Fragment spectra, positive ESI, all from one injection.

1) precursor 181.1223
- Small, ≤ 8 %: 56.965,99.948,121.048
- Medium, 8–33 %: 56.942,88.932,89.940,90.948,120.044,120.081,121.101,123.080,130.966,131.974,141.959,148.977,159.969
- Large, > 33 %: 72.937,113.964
Likely inorganic or metal-containing ion. Estimated probability 0.80. The spectrum may be mixed. Retention time: 363 s. Energy setting: 40.

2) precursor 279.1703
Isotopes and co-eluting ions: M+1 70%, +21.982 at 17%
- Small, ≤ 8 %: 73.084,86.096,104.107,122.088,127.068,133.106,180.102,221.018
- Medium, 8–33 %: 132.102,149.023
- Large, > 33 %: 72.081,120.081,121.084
Low-mass fragments fit 132.102 C6H14NO2+, 120.081 C8H10N+, 72.081 C4H10N+. Commonly read as 120.081 (phenylalanine immonium), though other structures fit. No formula scored well. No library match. Retention time: 363 s. Energy setting: 40.

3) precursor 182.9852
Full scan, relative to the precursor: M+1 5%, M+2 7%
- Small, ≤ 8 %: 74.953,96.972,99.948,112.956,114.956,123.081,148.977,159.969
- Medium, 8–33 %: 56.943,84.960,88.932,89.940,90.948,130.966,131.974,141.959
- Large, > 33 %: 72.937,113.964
Likely inorganic or metal-containing ion. Estimated probability 0.80. Retention time: 364 s. Energy setting: 40.

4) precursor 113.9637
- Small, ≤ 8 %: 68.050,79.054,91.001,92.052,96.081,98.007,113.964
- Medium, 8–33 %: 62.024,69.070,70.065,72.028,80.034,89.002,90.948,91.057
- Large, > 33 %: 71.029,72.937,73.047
No formula scored well. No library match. The spectrum may be mixed. Retention time: 364 s. Energy setting: 40.

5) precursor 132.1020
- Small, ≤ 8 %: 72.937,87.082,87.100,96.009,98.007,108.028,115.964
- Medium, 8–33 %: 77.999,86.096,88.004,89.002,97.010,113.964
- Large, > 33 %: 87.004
Low-mass fragments fit 86.096 C5H12N+. No formula scored well. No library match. The spectrum may be mixed. Retention time: 364 s. Energy setting: 40.

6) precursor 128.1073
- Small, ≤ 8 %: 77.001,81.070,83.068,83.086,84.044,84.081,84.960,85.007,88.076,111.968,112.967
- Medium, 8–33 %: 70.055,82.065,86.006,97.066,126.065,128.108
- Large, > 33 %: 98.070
Best ion formula, uncertain: C7H14NO+. This spectrum alone may not be enough to confirm it. The spectrum may be mixed. Retention time: 364 s. Energy setting: 40.

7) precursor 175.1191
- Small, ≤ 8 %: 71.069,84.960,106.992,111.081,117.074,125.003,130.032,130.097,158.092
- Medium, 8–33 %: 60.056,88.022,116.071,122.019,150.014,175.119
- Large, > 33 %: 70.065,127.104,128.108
Low-mass fragments fit 130.097 C5H12N3O+, 116.071 C5H10NO2+, 70.065 C4H8N+. Commonly read as 70.065 (proline immonium), though other structures fit. No formula scored well. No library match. The spectrum may be mixed. Retention time: 364 s. Energy setting: 40.

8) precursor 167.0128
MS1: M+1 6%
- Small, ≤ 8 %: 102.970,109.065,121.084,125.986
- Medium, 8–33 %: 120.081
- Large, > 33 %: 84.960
Reads as calcium adduct ion (CaC5H7N2O2+). Estimated probability 0.86. Retention time: 365 s. Energy setting: 40.

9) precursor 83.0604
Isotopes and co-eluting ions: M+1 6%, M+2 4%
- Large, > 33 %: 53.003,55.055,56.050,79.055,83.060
C4H7N2+; most likely C4H6N2 as [M+H]+. No structure assigned. Retention time: 365 s. Energy setting: 40.

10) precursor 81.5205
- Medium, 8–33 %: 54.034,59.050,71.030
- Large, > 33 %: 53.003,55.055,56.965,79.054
No formula scored well. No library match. Retention time: 365 s. Energy setting: 40.

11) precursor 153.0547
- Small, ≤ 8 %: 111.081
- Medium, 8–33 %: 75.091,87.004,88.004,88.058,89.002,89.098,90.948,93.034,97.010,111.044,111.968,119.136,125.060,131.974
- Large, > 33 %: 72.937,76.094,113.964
Best ion formula, uncertain: C8H9O3+. Some main peaks are unassigned, so the spectrum may be mixed. The spectrum may be mixed. Retention time: 365 s. Energy setting: 40.

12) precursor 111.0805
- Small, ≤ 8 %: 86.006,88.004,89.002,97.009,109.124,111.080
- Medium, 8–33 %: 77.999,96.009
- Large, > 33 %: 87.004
Best ion formula, uncertain: C7H11O+. This spectrum alone may not be enough to confirm it. Some main peaks are unassigned, so the spectrum may be mixed. The spectrum may be mixed. Retention time: 365 s. Energy setting: 40.

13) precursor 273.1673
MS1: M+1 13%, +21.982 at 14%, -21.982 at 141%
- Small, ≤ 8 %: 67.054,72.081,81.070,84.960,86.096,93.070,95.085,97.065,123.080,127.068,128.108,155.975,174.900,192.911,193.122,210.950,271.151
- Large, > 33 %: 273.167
Low-mass fragments fit 95.085 C7H11+, 93.070 C7H9+, 86.096 C5H12N+, 81.070 C6H9+, 72.081 C4H10N+, 67.054 C5H7+. Commonly read as 86.096 (leucine or isoleucine immonium), though other structures fit. No formula scored well. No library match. Retention time: 365 s. Energy setting: 40.

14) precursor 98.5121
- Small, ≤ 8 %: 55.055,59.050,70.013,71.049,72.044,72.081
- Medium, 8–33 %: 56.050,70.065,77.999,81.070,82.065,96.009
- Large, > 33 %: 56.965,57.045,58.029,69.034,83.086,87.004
No formula scored well. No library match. Retention time: 366 s. Energy setting: 40.

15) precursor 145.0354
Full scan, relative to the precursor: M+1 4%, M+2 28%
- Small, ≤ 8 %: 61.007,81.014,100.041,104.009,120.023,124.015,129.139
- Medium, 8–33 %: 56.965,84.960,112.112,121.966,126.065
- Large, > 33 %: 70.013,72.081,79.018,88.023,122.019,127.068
Low-mass fragments fit 79.018 C5H3O+. No formula scored well. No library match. Retention time: 366 s. Energy setting: 40.

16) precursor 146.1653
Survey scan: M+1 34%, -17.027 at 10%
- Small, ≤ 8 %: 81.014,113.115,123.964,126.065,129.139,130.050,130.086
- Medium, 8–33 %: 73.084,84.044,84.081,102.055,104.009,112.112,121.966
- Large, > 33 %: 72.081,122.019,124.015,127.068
Low-mass fragments fit 129.139 C7H17N2+, 72.081 C4H10N+. No formula scored well. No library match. Retention time: 366 s. Energy setting: 40.

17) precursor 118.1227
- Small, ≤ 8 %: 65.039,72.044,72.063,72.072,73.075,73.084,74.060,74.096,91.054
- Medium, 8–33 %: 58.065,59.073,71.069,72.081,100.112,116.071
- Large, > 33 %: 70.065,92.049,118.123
C6H16NO+; most likely C6H15NO as [M+H]+. No structure assigned. Estimated probability 0.97. The spectrum may be mixed. Retention time: 366 s. Energy setting: 40.
Peak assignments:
  m/z 118.123 precursor
  m/z 100.112 C6H14N+ loss of H2O
  m/z 74.096 C4H12N+ loss of C2H4O
  m/z 74.060 C3H8NO+ loss of C3H8
  m/z 72.081 C4H10N+ loss of C2H6O
  m/z 70.065 C4H8N+ loss of C2H8O
  m/z 58.065 C3H8N+ loss of C3H8O
Ranked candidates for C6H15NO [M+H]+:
  22% N,N-Diethylethanolamine, CCN(CC)CCO
  78% none of these

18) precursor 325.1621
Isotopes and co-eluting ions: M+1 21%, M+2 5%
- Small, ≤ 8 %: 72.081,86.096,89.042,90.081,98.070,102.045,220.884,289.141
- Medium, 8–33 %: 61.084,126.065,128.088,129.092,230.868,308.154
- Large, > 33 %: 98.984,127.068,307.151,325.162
Precursor loses H2O to 307.151. Low-mass fragments fit 86.096 C5H12N+, 72.081 C4H10N+. No formula scored well. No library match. Retention time: 366 s. Energy setting: 40.

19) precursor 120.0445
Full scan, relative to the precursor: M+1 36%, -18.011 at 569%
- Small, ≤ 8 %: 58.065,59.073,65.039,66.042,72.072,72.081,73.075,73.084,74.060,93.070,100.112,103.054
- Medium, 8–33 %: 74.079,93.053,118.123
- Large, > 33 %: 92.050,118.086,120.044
Precursor loses CO to 92.050. Low-mass fragments fit 92.050 C6H6N+, 65.039 C5H5+, 58.065 C3H8N+. No formula scored well. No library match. Retention time: 367 s. Energy setting: 40.

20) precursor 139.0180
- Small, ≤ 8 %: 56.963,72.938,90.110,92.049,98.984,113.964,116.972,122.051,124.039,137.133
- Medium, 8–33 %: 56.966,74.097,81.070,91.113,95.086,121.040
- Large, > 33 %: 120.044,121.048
No formula scored well. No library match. The spectrum may be mixed. Retention time: 367 s. Energy setting: 40.

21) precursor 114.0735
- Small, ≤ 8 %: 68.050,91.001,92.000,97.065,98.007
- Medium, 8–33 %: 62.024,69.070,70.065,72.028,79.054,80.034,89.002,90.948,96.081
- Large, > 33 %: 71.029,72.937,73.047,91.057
No formula scored well. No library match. The spectrum may be mixed. Retention time: 367 s. Energy setting: 40.

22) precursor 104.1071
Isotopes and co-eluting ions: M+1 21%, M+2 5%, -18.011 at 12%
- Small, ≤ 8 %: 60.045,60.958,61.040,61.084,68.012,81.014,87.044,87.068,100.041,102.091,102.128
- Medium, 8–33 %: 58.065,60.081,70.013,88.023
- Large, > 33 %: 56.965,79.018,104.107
Precursor loses C2H6O to 58.065. Low-mass fragments fit 102.091 C5H12NO+, 60.081 C3H10N+, 60.045 C2H6NO+, 58.065 C3H8N+. No formula scored well. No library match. Retention time: 368 s. Energy setting: 40.

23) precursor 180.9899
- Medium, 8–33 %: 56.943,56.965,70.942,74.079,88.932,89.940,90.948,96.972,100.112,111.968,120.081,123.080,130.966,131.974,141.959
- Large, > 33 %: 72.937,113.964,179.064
Likely inorganic or metal-containing ion. Estimated probability 0.80. The spectrum may be mixed. Retention time: 369 s. Energy setting: 40.

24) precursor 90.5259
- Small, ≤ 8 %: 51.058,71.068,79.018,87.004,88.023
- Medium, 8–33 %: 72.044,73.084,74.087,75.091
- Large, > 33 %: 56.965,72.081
No formula scored well. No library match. The spectrum may be mixed. Retention time: 369 s. Energy setting: 40.

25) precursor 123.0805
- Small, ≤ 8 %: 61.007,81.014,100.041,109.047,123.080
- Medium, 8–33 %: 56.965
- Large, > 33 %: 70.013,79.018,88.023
C8H11O+; most likely C8H10O as [M+H]+. No structure assigned. Some main peaks are unassigned, so the spectrum may be mixed. The spectrum may be mixed. Retention time: 369 s. Energy setting: 40.

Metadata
Sample origin: Caenorhabditis elegans
This injection: method: positive mode; extract: Unfractionated; treatment: heat shock
Title: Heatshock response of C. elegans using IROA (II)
